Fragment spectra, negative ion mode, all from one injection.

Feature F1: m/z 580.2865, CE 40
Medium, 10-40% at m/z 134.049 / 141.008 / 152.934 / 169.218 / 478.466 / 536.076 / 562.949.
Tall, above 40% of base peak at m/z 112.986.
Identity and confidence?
Ion formula probably C24H48NNaO11P-. Another ion of the same compound would help confirm this. Estimated probability 0.77. Elutes at 12.6 min.
Assigned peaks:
  m/z 112.986 C2H2NaO4-

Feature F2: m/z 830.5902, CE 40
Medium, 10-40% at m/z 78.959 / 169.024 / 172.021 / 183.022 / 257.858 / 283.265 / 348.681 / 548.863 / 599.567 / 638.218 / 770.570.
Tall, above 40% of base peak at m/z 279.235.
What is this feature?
Ion formula probably C45H85NO10P-. A better scan would help confirm this. Elutes at 13.5 min.

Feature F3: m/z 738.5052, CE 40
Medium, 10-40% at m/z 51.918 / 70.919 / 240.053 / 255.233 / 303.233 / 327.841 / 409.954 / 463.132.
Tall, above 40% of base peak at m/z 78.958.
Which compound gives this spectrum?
Probably PE 36:4, C41H74NO8P, as [M-H]-. A better scan would help confirm this. Estimated probability 0.77. Elutes at 14.0 min.
Assigned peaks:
  m/z 78.958 O3P-
  m/z 255.233 C16H31O2-
  m/z 303.233 C20H31O2-

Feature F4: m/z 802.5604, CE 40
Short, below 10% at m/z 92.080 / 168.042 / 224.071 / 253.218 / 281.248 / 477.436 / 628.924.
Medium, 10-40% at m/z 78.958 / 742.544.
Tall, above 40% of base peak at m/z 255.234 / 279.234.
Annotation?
Likely formula C42H80NO8P ([M+HCOO]-, ion C43H81NO10P-). Likely class: Glycerophospholipids. Estimated probability 0.88. Elutes at 14.5 min.
Assigned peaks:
  m/z 78.958 O3P-
  m/z 255.234 C16H31O2-
  m/z 279.234 C18H31O2-

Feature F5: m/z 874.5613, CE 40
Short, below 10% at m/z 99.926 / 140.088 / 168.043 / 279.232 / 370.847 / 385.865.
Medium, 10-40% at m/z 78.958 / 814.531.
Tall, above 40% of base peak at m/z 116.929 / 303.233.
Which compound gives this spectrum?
Ion formula probably C49H81NO10P-. Some main peaks are unassigned, so the spectrum may be mixed. Elutes at 15.0 min.

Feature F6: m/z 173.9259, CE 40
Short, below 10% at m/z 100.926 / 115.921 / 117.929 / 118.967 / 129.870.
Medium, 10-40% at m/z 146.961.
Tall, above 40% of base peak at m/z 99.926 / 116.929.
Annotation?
Reads as inorganic or metal-containing ion. Estimated probability 0.80. Elutes at 15.1 min.

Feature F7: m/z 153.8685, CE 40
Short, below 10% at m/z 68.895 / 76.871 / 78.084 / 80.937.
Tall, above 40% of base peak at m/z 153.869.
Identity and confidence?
Reads as inorganic or metal-containing ion. Estimated probability 0.65. Elutes at 15.9 min.

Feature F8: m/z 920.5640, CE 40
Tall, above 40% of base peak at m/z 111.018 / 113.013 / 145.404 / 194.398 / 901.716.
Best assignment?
Ion formula probably C48H84NNaO12P-. Another ion of the same compound would help confirm this. Some main peaks are unassigned, so the spectrum may be mixed. Elutes at 15.9 min.

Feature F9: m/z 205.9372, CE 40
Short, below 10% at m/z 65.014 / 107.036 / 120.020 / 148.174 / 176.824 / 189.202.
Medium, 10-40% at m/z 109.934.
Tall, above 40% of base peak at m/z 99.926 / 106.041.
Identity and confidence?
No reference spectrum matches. No confident formula. Elutes at 16.0 min.

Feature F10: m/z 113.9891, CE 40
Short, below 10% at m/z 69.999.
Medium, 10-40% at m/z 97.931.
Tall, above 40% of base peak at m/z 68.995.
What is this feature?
[M-H]- of C2HF3O2, probably Trifluoroacetic acid, O=C(O)C(F)(F)F. Likely class: Carboxylic acids and derivatives. What was isolated is the M+1 isotope of that ion. Estimated probability 0.77. Elutes at 16.0 min.

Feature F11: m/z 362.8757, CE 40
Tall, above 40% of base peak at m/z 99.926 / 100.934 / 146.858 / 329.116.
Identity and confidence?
Reads as inorganic or metal-containing ion. Estimated probability 0.65. Elutes at 16.1 min.

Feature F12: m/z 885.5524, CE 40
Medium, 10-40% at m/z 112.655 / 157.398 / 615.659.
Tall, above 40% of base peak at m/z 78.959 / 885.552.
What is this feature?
Ion formula probably C47H82O13P-. A better scan would help confirm this. Elutes at 16.7 min.

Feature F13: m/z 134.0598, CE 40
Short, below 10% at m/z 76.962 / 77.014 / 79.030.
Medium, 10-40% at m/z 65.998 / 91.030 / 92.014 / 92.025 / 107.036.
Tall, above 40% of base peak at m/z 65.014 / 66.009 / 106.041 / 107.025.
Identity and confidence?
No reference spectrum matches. No confident formula. The spectrum may be mixed. Elutes at 17.1 min.

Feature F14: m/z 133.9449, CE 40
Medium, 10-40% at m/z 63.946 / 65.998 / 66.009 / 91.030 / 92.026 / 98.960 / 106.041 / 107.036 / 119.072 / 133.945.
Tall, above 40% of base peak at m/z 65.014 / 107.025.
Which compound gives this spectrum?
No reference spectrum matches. No confident formula. The spectrum may be mixed. Elutes at 17.2 min.

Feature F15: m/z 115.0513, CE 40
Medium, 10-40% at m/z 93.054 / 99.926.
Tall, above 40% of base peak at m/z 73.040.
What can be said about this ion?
Likely formula C4H8N2O2 ([M-H]-, ion C4H7N2O2-). Estimated probability 0.94. Elutes at 17.3 min.
Assigned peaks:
  m/z 73.040 C2H5N2O- loss of C2H2O
Candidates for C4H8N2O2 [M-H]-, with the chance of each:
  CC(=O)NNC(C)=O 0.41
  N-Acetylglycinamide, CC(=O)NCC(N)=O 0.04
  something else 0.55

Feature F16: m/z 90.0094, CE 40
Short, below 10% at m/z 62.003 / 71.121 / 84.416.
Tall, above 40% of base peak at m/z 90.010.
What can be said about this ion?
Ion formula probably C4N3-. Another ion of the same compound would help confirm this. Elutes at 17.3 min.

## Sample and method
Source: Canis lupus familiaris
Instrument: Thermo Q Exactive Orbitrap
Material: serum
Run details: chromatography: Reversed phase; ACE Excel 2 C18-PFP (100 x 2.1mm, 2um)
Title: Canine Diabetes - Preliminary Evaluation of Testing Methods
